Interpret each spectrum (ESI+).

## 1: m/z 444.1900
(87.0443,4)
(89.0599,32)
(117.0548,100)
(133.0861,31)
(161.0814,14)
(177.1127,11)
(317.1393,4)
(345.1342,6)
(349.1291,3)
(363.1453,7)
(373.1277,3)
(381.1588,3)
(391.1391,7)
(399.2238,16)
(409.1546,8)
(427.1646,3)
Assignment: Low-mass fragments fit 161.0814 C7H13O4+, 133.0861 C6H13O3+, 117.0548 C5H9O3+, 89.0599 C4H9O2+. No formula scored well. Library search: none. RT 259 s.

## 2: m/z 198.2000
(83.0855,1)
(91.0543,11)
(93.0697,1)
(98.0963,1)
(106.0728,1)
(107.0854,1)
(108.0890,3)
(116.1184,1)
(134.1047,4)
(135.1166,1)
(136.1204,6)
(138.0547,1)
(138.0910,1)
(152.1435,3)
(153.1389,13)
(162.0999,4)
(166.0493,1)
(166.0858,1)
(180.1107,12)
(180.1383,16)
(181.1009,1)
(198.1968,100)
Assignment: No formula scored well. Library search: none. RT 273 s.

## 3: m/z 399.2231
(81.0702,9) C6H9+
(87.0442,11) C4H7O2+
(89.0599,100) C4H9O2+
(99.0806,31) C6H11O+
(117.0547,74) C5H9O3+
(133.0861,56) C6H13O3+
(143.1069,3)
(161.0810,4) C7H13O4+
(177.1124,13) C8H17O4+
(243.1012,3)
(283.1746,6) C12H27O7+
(317.1393,4)
(335.1498,3)
(363.1445,3)
(364.1432,5)
(382.1566,4)
Assignment: Likely formula C17H34O10 ([M+H]+, ion C17H35O10+). This scan alone may not settle the call. Confidence 0.89. RT 261 s.
Chance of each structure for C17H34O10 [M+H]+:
  15% O=COCCOCCOCCOCCOCCOCCOCCOCCO (in silico)
  7% O=C(O)CCOCCOCCOCCOCCOCCOCCOCCO
  78% other

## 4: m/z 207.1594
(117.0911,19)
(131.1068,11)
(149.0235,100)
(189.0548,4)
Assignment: Likely formula C10H22O4 ([M+H]+, ion C10H23O4+). Some main peaks are unassigned, so the spectrum may be mixed. RT 267 s.

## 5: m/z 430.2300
(85.0651,5) C5H9O+
(87.0443,8) C4H7O2+
(89.0599,36) C4H9O2+
(99.0442,4)
(103.0391,34) C4H7O3+
(103.0755,10) C5H11O2+
(113.0599,4)
(117.0548,76) C5H9O3+
(127.0755,100) C7H11O2+
(129.0911,5) C7H13O2+
(133.0861,26) C6H13O3+
(157.0863,21) C8H13O3+
(161.0813,8) C7H13O4+
(175.0973,7) C8H15O4+
(177.1126,5) C8H17O4+
(195.1230,12) C8H19O5+
(201.1120,9) C10H17O4+
(219.1232,5) C10H19O5+
(263.1493,9) C12H23O6+
(307.1753,19) C14H27O7+
(331.1176,4)
(349.1281,5)
(351.2021,5) C16H31O8+
(377.1198,5)
(395.1292,7)
(395.2274,14)
(413.2402,6)
(430.2248,9) precursor
Assignment: [M+NH4]+ of C17H32O11; best candidate, uncertain: COC(=O)COCCOCCOCCOCCOCCOCCOCC(=O)O. This scan alone may not settle the call. Confidence 0.56. RT 267 s.
Chance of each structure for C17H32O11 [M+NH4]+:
  56% COC(=O)COCCOCCOCCOCCOCCOCCOCC(=O)O
  44% other

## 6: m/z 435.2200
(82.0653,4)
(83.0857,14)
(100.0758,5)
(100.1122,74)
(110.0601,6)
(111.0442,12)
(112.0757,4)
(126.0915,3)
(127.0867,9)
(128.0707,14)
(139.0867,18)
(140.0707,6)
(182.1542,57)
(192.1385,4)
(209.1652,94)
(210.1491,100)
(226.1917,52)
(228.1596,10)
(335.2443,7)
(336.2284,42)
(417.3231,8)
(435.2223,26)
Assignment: The ion is C18H36NaO10+. Another ion of the same compound would help confirm this. Some main peaks are unassigned, so the spectrum may be mixed. RT 277 s.

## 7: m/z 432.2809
(87.0443,100) C4H7O2+
(89.0599,16) C4H9O2+ (piece *CCOCCO)
(95.0492,4)
(113.0598,12) C6H9O2+
(117.0911,4)
(131.0705,16) C6H11O3+
(133.0862,13) C6H13O3+ (piece *CCOCCOCCO)
(157.0864,4)
(175.0969,13) C8H15O4+
(219.1233,3)
(351.2028,6)
(379.1382,3)
(397.1480,4)
Assignment: Likely Nonaethylene glycol, OCCOCCOCCOCCOCCOCCOCCOCCOCCO (C18H38O10, [M+NH4]+). Class: Organooxygen compounds. Confidence 0.78. RT 273 s.
Chance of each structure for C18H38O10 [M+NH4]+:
  78% Nonaethylene glycol, OCCOCCOCCOCCOCCOCCOCCOCCOCCO
  22% other

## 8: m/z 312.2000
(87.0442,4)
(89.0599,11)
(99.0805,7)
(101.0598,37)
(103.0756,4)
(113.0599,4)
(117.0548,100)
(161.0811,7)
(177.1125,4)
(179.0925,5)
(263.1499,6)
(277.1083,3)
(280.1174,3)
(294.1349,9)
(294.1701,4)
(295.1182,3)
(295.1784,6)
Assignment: Low-mass fragments fit 101.0598 C5H9O2+, 99.0805 C6H11O+, 89.0599 C4H9O2+. No formula scored well. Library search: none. RT 268 s.

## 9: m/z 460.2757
(87.0442,4) C4H7O2+
(89.0598,41) C4H9O2+ (piece *CCOCCO)
(117.0547,100) C5H9O3+
(133.0860,29) C6H13O3+ (piece *CCOCCOCCO)
(161.0810,11) C7H13O4+
(177.1123,8) C8H17O4+ (piece *CCOCCOCCOCCO)
(443.2405,5)
Assignment: Likely COC(=O)COCCOCCOCCOCCOCCOCCOCCOCCO (C19H38O11, [M+NH4]+). Class: Carboxylic acids and derivatives. Confidence 0.74. RT 274 s.
Chance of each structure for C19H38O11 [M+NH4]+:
  74% COC(=O)COCCOCCOCCOCCOCCOCCOCCOCCO
  5% O=C(O)CCOCCOCCOCCOCCOCCOCCOCCOCCO
  21% other

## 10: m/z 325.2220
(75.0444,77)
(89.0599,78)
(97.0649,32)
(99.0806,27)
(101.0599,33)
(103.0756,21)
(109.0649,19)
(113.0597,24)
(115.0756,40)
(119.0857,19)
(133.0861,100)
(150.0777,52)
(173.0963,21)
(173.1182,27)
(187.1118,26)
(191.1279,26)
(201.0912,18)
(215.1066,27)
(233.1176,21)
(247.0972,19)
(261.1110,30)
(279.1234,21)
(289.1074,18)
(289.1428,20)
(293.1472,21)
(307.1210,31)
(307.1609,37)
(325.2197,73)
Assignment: Low-mass fragments fit 133.0861 C6H13O3+, 119.0857 C9H11+, 115.0756 C6H11O2+, 113.0597 C6H9O2+, 109.0649 C7H9O+, 103.0756 C5H11O2+, 101.0599 C5H9O2+, 99.0806 C6H11O+, 97.0649 C6H9O+, 89.0599 C4H9O2+, 75.0444 C3H7O2+. Formula candidates: C15H33O7+ (score 0.12, explains 59%). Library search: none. RT 265 s.

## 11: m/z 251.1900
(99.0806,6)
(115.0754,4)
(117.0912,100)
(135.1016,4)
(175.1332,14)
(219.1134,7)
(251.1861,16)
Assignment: No formula scored well. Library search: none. RT 274 s.

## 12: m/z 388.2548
(87.0442,100) C4H7O2+
(89.0598,10) C4H9O2+
(95.0492,3)
(113.0598,8) C6H9O2+
(117.0910,4)
(131.0704,28) C6H11O3+
(133.0861,5) C6H13O3+
(175.0969,6) C8H15O4+
(201.1126,3)
(219.1228,16)
(307.1206,3)
(307.1768,8)
(335.1123,3)
(335.1502,3)
(353.1240,4)
(388.2509,6) precursor
Assignment: [M+NH4]+ of C16H34O9; best candidate, uncertain: Octaethylene glycol, OCCOCCOCCOCCOCCOCCOCCOCCO. Confidence 0.55. RT 259 s.
Chance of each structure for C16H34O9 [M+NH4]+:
  55% Octaethylene glycol, OCCOCCOCCOCCOCCOCCOCCOCCO
  45% other

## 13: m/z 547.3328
(87.0442,15) C4H7O2+
(89.0599,100) C4H9O2+ (piece *CCOCCO)
(131.0707,5) C6H11O3+
(133.0861,60) C6H13O3+ (piece *CCOCCOCCO)
(177.1123,13) C8H17O4+ (piece *CCOCCOCCOCCO)
Assignment: Likely dodecaethylene glycol, OCCOCCOCCOCCOCCOCCOCCOCCOCCOCCOCCOCCO (C24H50O13, [M+H]+). Class: Organooxygen compounds. Confidence 0.83. RT 267 s.
Chance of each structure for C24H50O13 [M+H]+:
  83% dodecaethylene glycol, OCCOCCOCCOCCOCCOCCOCCOCCOCCOCCOCCOCCO
  17% other

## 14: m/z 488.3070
(87.0440,14) C4H7O2+
(89.0599,81) C4H9O2+
(99.0442,26) C5H7O2+
(99.0803,15) C6H11O+
(100.1122,51) C6H14N+
(101.0597,16) C5H9O2+
(101.1157,34)
(117.0548,100) C5H9O3+
(123.0807,15) C8H11O+
(127.0753,16) C7H11O2+
(133.0860,69) C6H13O3+
(177.1125,20) C8H17O4+
(210.1487,19) C12H20NO2+
(210.1688,16)
(211.1527,28)
(212.1550,23)
(331.1176,14)
(371.1490,21)
(375.1063,19)
(375.1446,24)
(379.1378,15)
(389.1205,15)
(389.1602,22)
(407.1346,21)
(417.1555,23)
(435.1754,27)
(447.3467,20)
(453.1771,23)
Assignment: Ion formula probably C21H46NO11+. Confidence 0.54. RT 275 s.

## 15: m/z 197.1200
(91.0543,4) C7H7+
(93.0700,11) C7H9+
(95.0492,4)
(105.0700,8) C8H9+
(107.0857,39) C8H11+
(109.1014,4)
(119.0856,5) C9H11+
(121.0650,4) C8H9O+
(133.1013,39) C10H13+
(135.1170,54) C10H15+
(137.0962,4) C9H13O+
(151.1120,6) C10H15O+
(161.0963,32) C11H13O+
(179.1069,100) C11H15O2+
(197.1176,71) precursor
Assignment: Likely formula C11H16O3 ([M+H]+, ion C11H17O3+). Confidence 0.86. RT 272 s.
Chance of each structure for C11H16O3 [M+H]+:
  29% Loliolide, CC1(C)CC(O)CC2(C)OC(=O)C=C12
  71% other

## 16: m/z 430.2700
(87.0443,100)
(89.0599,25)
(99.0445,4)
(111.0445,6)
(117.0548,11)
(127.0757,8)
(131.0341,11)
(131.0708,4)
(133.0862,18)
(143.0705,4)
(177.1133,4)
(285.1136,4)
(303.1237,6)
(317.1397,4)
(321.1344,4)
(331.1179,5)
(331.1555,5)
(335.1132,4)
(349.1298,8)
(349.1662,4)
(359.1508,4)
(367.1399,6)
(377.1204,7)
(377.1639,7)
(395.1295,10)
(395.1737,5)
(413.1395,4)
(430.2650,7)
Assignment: Low-mass fragments fit 133.0862 C6H13O3+, 131.0341 C5H7O4+, 127.0757 C7H11O2+, 117.0548 C5H9O3+, 111.0445 C6H7O2+, 89.0599 C4H9O2+, 87.0443 C4H7O2+. No formula scored well. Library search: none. RT 273 s.

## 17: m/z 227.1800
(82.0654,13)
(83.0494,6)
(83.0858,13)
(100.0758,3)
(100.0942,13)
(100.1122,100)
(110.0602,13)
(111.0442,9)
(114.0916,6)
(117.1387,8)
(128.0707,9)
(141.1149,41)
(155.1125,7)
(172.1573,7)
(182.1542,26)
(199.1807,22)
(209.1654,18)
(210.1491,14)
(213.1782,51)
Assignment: Low-mass fragments fit 83.0858 C6H11+. No formula scored well. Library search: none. RT 275 s.

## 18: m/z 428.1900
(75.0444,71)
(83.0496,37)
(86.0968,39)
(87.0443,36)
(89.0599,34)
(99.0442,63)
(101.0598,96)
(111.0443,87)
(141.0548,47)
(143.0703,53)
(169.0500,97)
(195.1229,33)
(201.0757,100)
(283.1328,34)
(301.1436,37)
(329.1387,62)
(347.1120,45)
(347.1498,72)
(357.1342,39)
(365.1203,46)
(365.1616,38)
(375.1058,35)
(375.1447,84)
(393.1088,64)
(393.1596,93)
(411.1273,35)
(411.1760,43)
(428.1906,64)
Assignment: Low-mass fragments fit 169.0500 C8H9O4+, 143.0703 C7H11O3+, 141.0548 C7H9O3+, 111.0443 C6H7O2+, 101.0598 C5H9O2+, 99.0442 C5H7O2+, 89.0599 C4H9O2+, 87.0443 C4H7O2+, 86.0968 C5H12N+, 83.0496 C5H7O+, 75.0444 C3H7O2+. No formula scored well. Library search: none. RT 260 s.

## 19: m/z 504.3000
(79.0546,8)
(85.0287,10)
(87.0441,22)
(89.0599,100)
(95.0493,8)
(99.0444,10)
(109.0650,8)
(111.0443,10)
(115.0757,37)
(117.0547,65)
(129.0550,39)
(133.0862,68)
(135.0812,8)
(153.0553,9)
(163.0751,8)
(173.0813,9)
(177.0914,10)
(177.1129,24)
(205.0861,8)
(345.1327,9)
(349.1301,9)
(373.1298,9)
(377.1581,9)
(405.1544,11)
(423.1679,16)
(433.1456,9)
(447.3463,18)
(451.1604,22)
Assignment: Low-mass fragments fit 173.0813 C8H13O4+, 133.0862 C6H13O3+, 129.0550 C6H9O3+, 117.0547 C5H9O3+, 115.0757 C6H11O2+, 111.0443 C6H7O2+, 109.0650 C7H9O+, 99.0444 C5H7O2+, 95.0493 C6H7O+, 89.0599 C4H9O2+, 87.0441 C4H7O2+, 85.0287 C4H5O2+, 79.0546 C6H7+. No formula scored well. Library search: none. RT 272 s.

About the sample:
Source given for the study: environmental samples
Acquired on: Q Exactive
Sample: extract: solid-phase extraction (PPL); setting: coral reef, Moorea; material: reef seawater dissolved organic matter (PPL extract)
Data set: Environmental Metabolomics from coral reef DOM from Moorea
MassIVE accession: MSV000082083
